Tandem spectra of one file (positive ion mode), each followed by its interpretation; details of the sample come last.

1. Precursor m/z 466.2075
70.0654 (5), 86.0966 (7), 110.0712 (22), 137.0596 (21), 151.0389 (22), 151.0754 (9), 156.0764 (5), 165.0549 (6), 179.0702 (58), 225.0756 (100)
Low-mass fragments fit 156.0764 C6H10N3O2+, 151.0754 C9H11O2+, 110.0712 C5H8N3+, 86.0966 C5H12N+. Often a marker: 110.0712 (histidine immonium); isomers are possible. Observed at 4.7 min.

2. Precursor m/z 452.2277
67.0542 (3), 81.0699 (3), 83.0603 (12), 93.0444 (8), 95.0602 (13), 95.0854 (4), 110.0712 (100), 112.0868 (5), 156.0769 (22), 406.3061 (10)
Low-mass fragments fit 156.0769 C6H10N3O2+, 110.0712 C5H8N3+, 95.0602 C5H7N2+, 93.0444 C5H5N2+, 83.0603 C4H7N2+. Often a marker: 110.0712 (histidine immonium); isomers are possible. Observed at 5.1 min.

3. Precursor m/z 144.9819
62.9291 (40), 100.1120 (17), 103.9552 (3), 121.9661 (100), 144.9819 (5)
Reads as inorganic or metal-containing ion. A better scan would help confirm this. Observed at 7.8 min.

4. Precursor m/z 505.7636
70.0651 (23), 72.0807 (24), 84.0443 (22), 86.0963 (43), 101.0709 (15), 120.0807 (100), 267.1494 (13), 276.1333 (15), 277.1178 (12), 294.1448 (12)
Low-mass fragments fit 120.0807 C8H10N+, 101.0709 C4H9N2O+, 86.0963 C5H12N+, 84.0443 C4H6NO+, 72.0807 C4H10N+, 70.0651 C4H8N+. Often a marker: 120.0807 (phenylalanine immonium), 86.0963 (leucine or isoleucine immonium), 84.0443 (glutamate or glutamine fragment); isomers are possible. Observed at 4.1 min.

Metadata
Species: Mus musculus
Instrument: Q Exactive
Genotype: Baat knockout
Material: feces
Extract: 70% methanol
Data set: BAAT knockout mouse metabolome
